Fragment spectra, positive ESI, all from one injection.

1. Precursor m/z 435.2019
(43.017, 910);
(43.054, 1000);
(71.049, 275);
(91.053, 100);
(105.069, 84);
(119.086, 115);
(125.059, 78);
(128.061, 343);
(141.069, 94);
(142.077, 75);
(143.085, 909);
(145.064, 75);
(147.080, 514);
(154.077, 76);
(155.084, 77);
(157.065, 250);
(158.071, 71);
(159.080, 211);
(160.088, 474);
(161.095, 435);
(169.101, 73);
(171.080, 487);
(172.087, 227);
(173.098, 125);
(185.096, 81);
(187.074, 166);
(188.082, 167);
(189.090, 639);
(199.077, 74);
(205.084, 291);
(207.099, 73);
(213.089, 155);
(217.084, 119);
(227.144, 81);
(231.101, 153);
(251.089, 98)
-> Best ion formula, uncertain: C23H31O8+. tR 3.0 min.
Fragment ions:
  231.101: C14H15O3+
  227.144: C16H19O+
  189.090: C12H13O2+
  188.082: C12H12O2+•
  185.096: C13H13O+
  172.087: C12H12O+•
  171.080: C12H11O+
  169.101: C13H13+
  161.095: C11H13O+
  160.088: C11H12O+•
  159.080: C11H11O+
  157.065: C11H9O+
  147.080: C10H11O+
  145.064: C10H9O+
  143.085: C11H11+
  141.069: C11H9+
  128.061: C10H8+•
  125.059: C7H9O2+
  119.086: C9H11+
  105.069: C8H9+
  91.053: C7H7+
  71.049: C4H7O+
  43.054: C3H7+
  43.017: C2H3O+

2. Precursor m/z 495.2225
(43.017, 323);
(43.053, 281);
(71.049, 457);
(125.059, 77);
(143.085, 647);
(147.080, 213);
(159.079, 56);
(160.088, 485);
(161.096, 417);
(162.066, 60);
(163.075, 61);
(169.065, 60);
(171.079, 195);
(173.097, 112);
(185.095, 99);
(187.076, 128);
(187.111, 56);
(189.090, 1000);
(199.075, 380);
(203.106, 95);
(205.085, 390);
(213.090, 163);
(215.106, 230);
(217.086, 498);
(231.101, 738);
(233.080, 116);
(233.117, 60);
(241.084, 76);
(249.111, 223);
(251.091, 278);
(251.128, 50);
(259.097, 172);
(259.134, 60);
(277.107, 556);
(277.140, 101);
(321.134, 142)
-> Tentative formulas, best first: C25H35O10+ (score 0.81, explains 93%). Under C25H35O10+: peaks explained: 277.107 C15H17O5+, 259.097 C15H15O4+, 251.128 C14H19O4+, 251.091 C13H15O5+, 249.111 C14H17O4+, 241.084 C15H13O3+, 233.117 C14H17O3+, 233.080 C13H13O4+, 231.101 C14H15O3+, 217.086 C13H13O3+, 215.106 C14H15O2+, 213.090 C14H13O2+, 205.085 C12H13O3+, 203.106 C13H15O2+, 199.075 C13H11O2+, 189.090 C12H13O2+, 187.111 C13H15O+, 187.076 C12H11O2+, 185.095 C13H13O+, 169.065 C12H9O+, 163.075 C10H11O2+, 161.096 C11H13O+, 159.079 C11H11O+, 147.080 C10H11O+, 143.085 C11H11+, 125.059 C7H9O2+, 71.049 C4H7O+, 43.053 C3H7+, 43.017 C2H3O+. tR 3.0 min.

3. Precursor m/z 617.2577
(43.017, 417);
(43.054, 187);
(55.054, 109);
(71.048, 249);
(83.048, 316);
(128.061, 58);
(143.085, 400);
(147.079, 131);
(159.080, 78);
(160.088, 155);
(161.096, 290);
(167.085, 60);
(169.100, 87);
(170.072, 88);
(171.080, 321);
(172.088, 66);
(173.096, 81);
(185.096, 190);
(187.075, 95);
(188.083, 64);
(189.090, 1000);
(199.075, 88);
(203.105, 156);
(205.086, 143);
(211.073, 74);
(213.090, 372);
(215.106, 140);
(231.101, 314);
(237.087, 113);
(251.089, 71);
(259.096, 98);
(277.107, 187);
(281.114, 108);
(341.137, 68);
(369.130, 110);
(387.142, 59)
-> Tentatively CC=C(C)C(=O)OC1C(C)=C2C(C1OC(=O)CCC)C(C)(OC(C)=O)CC(OC(=O)CCC)C1(O)C2OC(=O)C1(C)O (C30H42O12, [M+Na]+). This scan alone may not settle the call. tR 2.9 min.
Candidates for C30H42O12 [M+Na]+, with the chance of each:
  CC=C(C)C(=O)OC1C(C)=C2C(C1OC(=O)CCC)C(C)(OC(C)=O)CC(OC(=O)CCC)C1(O)C2OC(=O)C1(C)O (0.63)
  not listed (0.37)
Fragment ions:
  369.130: C19H22NaO6+
  281.114: C16H18NaO3+
  277.107: C15H17O5+
  259.096: C15H15O4+
  251.089: C11H16NaO5+
  231.101: C14H15O3+
  215.106: C14H15O2+
  213.090: C14H13O2+
  211.073: C12H12NaO2+
  205.086: C12H13O3+
  203.105: C13H15O2+
  199.075: C13H11O2+
  189.090: C12H13O2+
  187.075: C12H11O2+
  185.096: C13H13O+
  173.096: C12H13O+
  171.080: C12H11O+
  169.100: C13H13+
  167.085: C13H11+
  161.096: C11H13O+
  160.088: C11H12O+•
  159.080: C11H11O+
  143.085: C11H11+
  83.048: C5H7O+
  71.048: C4H7O+
  55.054: C4H7+
  43.054: C3H7+
  43.017: C2H3O+

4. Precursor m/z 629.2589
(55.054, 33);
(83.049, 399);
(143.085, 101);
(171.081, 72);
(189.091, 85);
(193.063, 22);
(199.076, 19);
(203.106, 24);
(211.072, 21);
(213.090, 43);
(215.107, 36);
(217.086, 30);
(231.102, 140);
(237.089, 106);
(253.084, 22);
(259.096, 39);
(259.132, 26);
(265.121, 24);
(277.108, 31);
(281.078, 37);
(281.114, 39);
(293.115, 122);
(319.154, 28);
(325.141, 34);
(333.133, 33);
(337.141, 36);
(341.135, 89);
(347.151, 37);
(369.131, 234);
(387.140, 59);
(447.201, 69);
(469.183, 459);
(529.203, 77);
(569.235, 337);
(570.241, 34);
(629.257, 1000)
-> Best ion formula, uncertain: C31H42NaO12+. tR 3.1 min.
Fragment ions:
  629.257: precursor
  569.235: C29H38NaO10+
  447.201: C24H31O8+
  387.140: C19H24NaO7+
  341.135: C18H22NaO5+
  337.141: C19H22NaO4+
  333.133: C18H21O6+
  325.141: C18H22NaO4+
  319.154: C18H23O5+
  293.115: C17H18NaO3+
  281.114: C16H18NaO3+
  281.078: C15H14NaO4+
  277.108: C15H17O5+
  259.132: C16H19O3+
  259.096: C15H15O4+
  237.089: C14H14NaO2+
  231.102: C14H15O3+
  217.086: C13H13O3+
  215.107: C14H15O2+
  213.090: C14H13O2+
  211.072: C12H12NaO2+
  203.106: C13H15O2+
  193.063: C12H10NaO+
  189.091: C12H13O2+
  171.081: C12H11O+
  143.085: C11H11+
  83.049: C5H7O+
  55.054: C4H7+

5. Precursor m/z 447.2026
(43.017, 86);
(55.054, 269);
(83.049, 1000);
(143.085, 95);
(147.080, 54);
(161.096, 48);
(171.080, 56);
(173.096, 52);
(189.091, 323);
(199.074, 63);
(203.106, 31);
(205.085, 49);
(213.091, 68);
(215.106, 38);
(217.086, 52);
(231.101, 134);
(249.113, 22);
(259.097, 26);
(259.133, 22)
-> C24H31O8+; most likely C24H30O8 as [M+H]+. No structure assigned. tR 3.1 min.
Fragment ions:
  231.101: C14H15O3+
  217.086: C13H13O3+
  213.091: C14H13O2+
  205.085: C12H13O3+
  199.074: C13H11O2+
  189.091: C12H13O2+
  173.096: C12H13O+
  171.080: C12H11O+
  161.096: C11H13O+
  147.080: C10H11O+
  143.085: C11H11+
  83.049: C5H7O+
  55.054: C4H7+
  43.017: C2H3O+

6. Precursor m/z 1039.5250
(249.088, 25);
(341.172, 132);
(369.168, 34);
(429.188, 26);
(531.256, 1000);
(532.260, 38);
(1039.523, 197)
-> Ion formula C54H80NaO18+; adduct and structure open. Much of the strong signal is not assigned to this ion. tR 3.0 min.

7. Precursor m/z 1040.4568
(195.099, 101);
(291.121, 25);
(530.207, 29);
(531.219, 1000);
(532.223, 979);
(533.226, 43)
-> Ion formula C52H72NaO20+; adduct and structure open. The selected precursor is its M+1 isotope peak. tR 3.4 min.

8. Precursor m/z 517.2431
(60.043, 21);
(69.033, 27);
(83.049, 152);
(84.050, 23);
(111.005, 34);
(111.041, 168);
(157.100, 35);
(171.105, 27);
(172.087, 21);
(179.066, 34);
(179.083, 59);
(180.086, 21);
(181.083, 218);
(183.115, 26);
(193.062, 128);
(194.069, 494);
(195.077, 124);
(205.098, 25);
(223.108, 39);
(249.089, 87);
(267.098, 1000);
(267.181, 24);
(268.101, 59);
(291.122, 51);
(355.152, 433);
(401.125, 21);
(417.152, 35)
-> Best ion formula, uncertain: C28H37O9+. This scan alone may not settle the call. Much of the strong signal is not assigned to this ion. tR 3.0 min.

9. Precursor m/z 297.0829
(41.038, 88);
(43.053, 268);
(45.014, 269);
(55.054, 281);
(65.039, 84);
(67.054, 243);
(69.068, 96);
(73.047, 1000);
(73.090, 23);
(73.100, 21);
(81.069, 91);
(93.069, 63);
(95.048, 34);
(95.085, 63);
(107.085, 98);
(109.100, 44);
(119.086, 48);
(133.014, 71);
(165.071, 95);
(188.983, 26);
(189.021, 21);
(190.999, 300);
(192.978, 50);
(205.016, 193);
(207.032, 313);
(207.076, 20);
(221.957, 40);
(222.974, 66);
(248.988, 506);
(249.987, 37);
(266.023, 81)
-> Reads as siloxane background ion. This scan alone may not settle the call. tR 3.5 min.

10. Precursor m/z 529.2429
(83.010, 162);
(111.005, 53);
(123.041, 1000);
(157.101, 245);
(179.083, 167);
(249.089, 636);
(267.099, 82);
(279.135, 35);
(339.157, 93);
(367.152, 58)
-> Best ion formula, uncertain: C27H38NaO9+. tR 2.8 min.
Candidates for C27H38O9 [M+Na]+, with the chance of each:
  CC=C(C)C(=O)OC1C=C(C)C2C3OC(=O)C(C)(O)C3C(OC(=O)C(C)CC)CC(C)(OC(C)=O)C12 (0.21)
  not listed (0.79)
Fragment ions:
  367.152: C20H24NaO5+
  267.099: C15H16NaO3+
  249.089: C15H14NaO2+
  157.101: C12H13+
  123.041: C5H8NaO2+
  111.005: C3H4NaO3+
  83.010: C2H4NaO2+

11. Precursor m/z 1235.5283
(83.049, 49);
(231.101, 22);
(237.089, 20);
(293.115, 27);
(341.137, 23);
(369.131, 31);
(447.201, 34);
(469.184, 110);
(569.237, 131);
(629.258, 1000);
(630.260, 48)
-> Best ion formula, uncertain: C62H84NaO24+. Much of the strong signal is not assigned to this ion. tR 3.1 min.

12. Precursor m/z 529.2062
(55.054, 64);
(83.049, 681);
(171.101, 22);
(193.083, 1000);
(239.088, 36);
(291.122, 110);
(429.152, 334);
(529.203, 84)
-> Likely Neohelmanthicin A, CC=C(C)C(=O)OC(c1cc(OC)c2c(c1)OCO2)C(C)OC(=O)C(C)(O)C(C)OC(=O)C(C)=CC (C26H34O10, [M+Na]+). Class: Benzodioxoles. tR 3.3 min.
Candidates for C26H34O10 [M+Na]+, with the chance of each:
  Neohelmanthicin A, CC=C(C)C(=O)OC(c1cc(OC)c2c(c1)OCO2)C(C)OC(=O)C(C)(O)C(C)OC(=O)C(C)=CC (0.73)
  CC=C(C)C(=O)OC(c1cc(OC)c2c(c1)OCO2)C(C)OC(=O)C(C)(OC(=O)C(C)=CC)C(C)O (0.03)
  not listed (0.24)
Fragment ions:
  529.203: precursor
  291.122: C16H19O5+ from *C(C)C(OC(=O)C(C)=CC)c1cc(OC)c2c(c1)OCO2
  193.083: C9H14NaO3+
  83.049: C5H7O+ from *C(=O)C(C)=CC
  55.054: C4H7+ from *C(C)=CC

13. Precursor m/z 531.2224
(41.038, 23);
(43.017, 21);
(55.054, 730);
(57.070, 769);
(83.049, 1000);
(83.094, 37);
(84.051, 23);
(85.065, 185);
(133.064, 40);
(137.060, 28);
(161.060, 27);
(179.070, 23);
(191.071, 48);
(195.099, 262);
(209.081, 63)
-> Tentatively CC=C(C)C(=O)OC(c1cc(OC)c2c(c1)OCO2)C(C)OC(=O)C(C)(O)C(C)OC(=O)CC(C)C or a related isomer (C26H36O10, [M+Na]+). Class: Benzodioxoles. tR 3.4 min.
Candidates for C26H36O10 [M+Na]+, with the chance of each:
  CC=C(C)C(=O)OC(c1cc(OC)c2c(c1)OCO2)C(C)OC(=O)C(C)(O)C(C)OC(=O)CC(C)C (0.34)
  CC=C(C)C(=O)OC(c1cc(OC)c2c(c1)OCO2)C(C)OC(=O)C(C)(O)C(C)OC(=O)C(C)CC (0.15)
  COc1cc(C(OC(=O)C=C(C)C)C(C)OC(=O)C(C)(O)C(C)OC(=O)CC(C)C)cc2c1OCO2 (0.05)
  not listed (0.46)
Fragment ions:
  209.081: C11H13O4+
  195.099: C9H16NaO3+
  85.065: C5H9O+
  83.049: C5H7O+
  57.070: C4H9+
  55.054: C4H7+

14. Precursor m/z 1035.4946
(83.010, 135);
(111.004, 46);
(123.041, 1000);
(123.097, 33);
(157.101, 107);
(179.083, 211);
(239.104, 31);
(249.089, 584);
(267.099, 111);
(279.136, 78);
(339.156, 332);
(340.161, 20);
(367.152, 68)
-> Best ion formula, uncertain: C54H76NaO18+. tR 2.9 min.
Candidates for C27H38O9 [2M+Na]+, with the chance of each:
  CC=C(C)C(=O)OC1C=C(C)C2C3OC(=O)C(C)(O)C3C(OC(=O)C(C)CC)CC(C)(OC(C)=O)C12 (0.30)
  not listed (0.70)
Fragment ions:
  267.099: C15H16NaO3+
  249.089: C15H14NaO2+
  157.101: C12H13+
  123.041: C5H8NaO2+
  111.004: C3H4NaO3+
  83.010: C2H4NaO2+

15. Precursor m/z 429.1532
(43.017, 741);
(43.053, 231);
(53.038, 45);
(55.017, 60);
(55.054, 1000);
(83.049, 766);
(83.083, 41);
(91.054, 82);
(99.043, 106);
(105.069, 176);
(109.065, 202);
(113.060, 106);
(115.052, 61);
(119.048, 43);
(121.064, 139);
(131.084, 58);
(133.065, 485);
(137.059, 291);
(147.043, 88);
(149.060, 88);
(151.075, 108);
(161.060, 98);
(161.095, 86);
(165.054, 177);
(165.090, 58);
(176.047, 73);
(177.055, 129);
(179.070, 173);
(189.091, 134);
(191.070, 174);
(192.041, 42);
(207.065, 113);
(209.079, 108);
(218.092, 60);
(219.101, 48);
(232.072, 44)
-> C21H26NaO8+; most likely C21H26O8 as [M+Na]+. No structure assigned. This scan alone may not settle the call. tR 2.9 min.
Fragment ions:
  219.101: C13H15O3+
  209.079: C9H14NaO4+
  207.065: C11H11O4+
  191.070: C11H11O3+
  189.091: C12H13O2+
  179.070: C10H11O3+
  177.055: C10H9O3+
  165.090: C10H13O2+
  165.054: C9H9O3+
  161.095: C11H13O+
  161.060: C10H9O2+
  151.075: C9H11O2+
  149.060: C9H9O2+
  147.043: C9H7O2+
  137.059: C8H9O2+
  133.065: C9H9O+
  131.084: C10H11+
  121.064: C8H9O+
  119.048: C8H7O+
  113.060: C6H9O2+
  109.065: C7H9O+
  105.069: C8H9+
  99.043: C5H7O2+
  91.054: C7H7+
  83.049: C5H7O+
  55.054: C4H7+
  55.017: C3H3O+
  53.038: C4H5+
  43.053: C3H7+
  43.017: C2H3O+

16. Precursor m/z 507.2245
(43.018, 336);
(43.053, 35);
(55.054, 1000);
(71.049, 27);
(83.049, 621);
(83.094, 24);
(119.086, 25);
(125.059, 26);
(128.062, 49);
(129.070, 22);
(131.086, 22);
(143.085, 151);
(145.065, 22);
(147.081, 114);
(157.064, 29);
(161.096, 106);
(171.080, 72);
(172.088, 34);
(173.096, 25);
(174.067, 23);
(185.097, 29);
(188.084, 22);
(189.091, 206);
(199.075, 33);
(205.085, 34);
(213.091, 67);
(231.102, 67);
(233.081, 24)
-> Best ion formula, uncertain: C26H35O10+. tR 3.1 min.
Fragment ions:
  231.102: C14H15O3+
  213.091: C14H13O2+
  189.091: C12H13O2+
  171.080: C12H11O+
  161.096: C11H13O+
  147.081: C10H11O+
  143.085: C11H11+
  83.049: C5H7O+
  55.054: C4H7+
  43.018: C2H3O+

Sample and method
Organism: Thapsia garganica
Preparation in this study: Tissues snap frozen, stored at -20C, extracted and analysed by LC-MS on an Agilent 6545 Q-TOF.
Title: Thapsia Chemical Defense
Tags: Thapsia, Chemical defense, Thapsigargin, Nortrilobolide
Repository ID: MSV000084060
